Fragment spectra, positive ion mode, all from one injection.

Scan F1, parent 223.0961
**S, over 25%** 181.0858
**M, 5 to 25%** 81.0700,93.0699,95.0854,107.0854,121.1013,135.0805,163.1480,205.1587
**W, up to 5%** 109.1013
C12H15O4+; most likely C12H14O4 as [M+H]+. No structure assigned. tR 800 s.
Peak formulas, by exact mass: 181.0858 C10H13O3+; 135.0805 C9H11O+; 121.1013 C9H13+; 109.1013 C8H13+; 107.0854 C8H11+; 95.0854 C7H11+; 93.0699 C7H9+; 81.0700 C6H9+

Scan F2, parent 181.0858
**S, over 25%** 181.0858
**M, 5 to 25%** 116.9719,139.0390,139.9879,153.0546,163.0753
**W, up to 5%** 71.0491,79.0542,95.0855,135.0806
Composition C10H13O3+; not identified further. tR 801 s.
Peak formulas, by exact mass: 181.0858 C10H13O3+ precursor; 163.0753 C10H11O2+; 153.0546 C8H9O3+; 139.0390 C7H7O3+; 135.0806 C9H11O+; 95.0855 C7H11+; 79.0542 C6H7+; 71.0491 C4H7O+

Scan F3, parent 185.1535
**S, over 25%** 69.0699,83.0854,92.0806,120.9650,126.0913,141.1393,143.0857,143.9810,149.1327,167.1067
Composition C11H21O2+; not identified further. tR 801 s.

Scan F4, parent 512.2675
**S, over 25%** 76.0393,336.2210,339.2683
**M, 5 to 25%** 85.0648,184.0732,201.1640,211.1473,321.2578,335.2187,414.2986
Ion formula probably C26H42NO7S+. tR 802 s.
Peak formulas, by exact mass: 414.2986 C26H40NO3+; 339.2683 C24H35O+; 336.2210 C16H34NO4S+; 321.2578 C24H33+; 211.1473 C16H19+; 201.1640 C15H21+; 85.0648 C5H9O+; 76.0393 C2H6NO2+

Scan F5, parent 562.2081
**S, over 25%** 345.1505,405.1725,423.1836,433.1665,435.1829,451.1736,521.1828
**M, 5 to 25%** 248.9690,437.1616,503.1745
Mass differences fit C5H7NO3 to 433.1665. Tentative formulas, best first: C28H36NO9S+ 0.09. tR 802 s.

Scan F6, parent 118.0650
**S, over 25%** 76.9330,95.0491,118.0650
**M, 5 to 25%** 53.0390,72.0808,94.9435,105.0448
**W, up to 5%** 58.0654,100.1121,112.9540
Composition C8H8N+; not identified further. tR 803 s.

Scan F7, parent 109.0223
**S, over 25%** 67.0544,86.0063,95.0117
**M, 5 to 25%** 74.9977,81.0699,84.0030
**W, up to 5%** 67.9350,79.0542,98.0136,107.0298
No annotation. tR 803 s.

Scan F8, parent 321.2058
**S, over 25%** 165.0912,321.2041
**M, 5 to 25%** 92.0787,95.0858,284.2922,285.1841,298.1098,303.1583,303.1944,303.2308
Tentatively 5'-Carboxy-alpha-chromanol, Cc1c(C)c2c(c(C)c1O)CCC(C)(CCCC(C)C(=O)O)O2 (C19H28O4, [M+H]+). tR 804 s.
Peak formulas, by exact mass: 321.2041 C19H29O4+ precursor; 303.1944 C19H27O3+; 285.1841 C19H25O2+; 165.0912 C10H13O2+; 95.0858 C7H11+
Ranked candidates for C19H28O4 [M+H]+: 0.52 5'-Carboxy-alpha-chromanol, Cc1c(C)c2c(c(C)c1O)CCC(C)(CCCC(C)C(=O)O)O2; 0.05 Cc1c(C)c2c(c(C)c1O)CCC(C)(CCC(=O)OC(C)C)O2; 0.43 other

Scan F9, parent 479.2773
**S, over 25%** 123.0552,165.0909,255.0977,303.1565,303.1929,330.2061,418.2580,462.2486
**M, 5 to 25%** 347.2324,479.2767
Fragments with one fitting formula: 123.0552 C6H7N2O+. tR 804 s.

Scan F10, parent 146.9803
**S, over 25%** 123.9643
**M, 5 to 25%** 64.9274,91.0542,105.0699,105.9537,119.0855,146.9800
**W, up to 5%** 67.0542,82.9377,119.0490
Unknown. tR 804 s.

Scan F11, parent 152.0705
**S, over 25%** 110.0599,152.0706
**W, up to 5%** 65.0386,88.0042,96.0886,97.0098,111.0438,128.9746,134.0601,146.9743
C8H10NO2+; most likely C8H9NO2 as [M+H]+. No structure assigned. tR 805 s.
Peak formulas, by exact mass: 152.0706 C8H10NO2+ precursor; 110.0599 C6H8NO+
Ranked candidates for C8H9NO2 [M+H]+: 0.10 Acetaminophen, CC(=O)Nc1ccc(O)cc1; 0.03 (3-methyl-2-pyridinyl) acetate, CC(=O)Oc1ncccc1C; 0.87 other

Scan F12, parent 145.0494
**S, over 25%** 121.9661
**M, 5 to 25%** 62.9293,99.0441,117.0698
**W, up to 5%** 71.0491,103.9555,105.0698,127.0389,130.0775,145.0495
Composition C6H9O4+; not identified further. A better scan would help confirm this. Some main peaks are unassigned, so the spectrum may be mixed. tR 805 s.

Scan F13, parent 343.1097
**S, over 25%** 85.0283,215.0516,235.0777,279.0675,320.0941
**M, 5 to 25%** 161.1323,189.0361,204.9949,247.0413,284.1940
Probably not a sample metabolite as such: iron adduct ion, FeC17H23N2O2+. tR 806 s.

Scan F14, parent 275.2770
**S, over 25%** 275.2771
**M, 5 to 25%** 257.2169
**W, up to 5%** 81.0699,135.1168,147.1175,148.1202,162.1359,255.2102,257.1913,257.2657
Mass differences fit H2O to 257.2657. tR 807 s.

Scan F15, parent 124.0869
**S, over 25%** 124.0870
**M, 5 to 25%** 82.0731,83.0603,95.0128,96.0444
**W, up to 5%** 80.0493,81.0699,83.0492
Ion formula probably C6H10N3+. tR 810 s.

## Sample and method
Organism or sample type: Homo sapiens
Sample metadata: method: LC-MS/MS positive, data-dependent MS2 setting IE1; treatment: nonsmokers; material: urine
Data set: Metabolomic Profiling of Biological Reference Materials using a Multi-Platform High Resolution Mass Spectrometric Approach
Keywords: Metabolomics, Biofluid
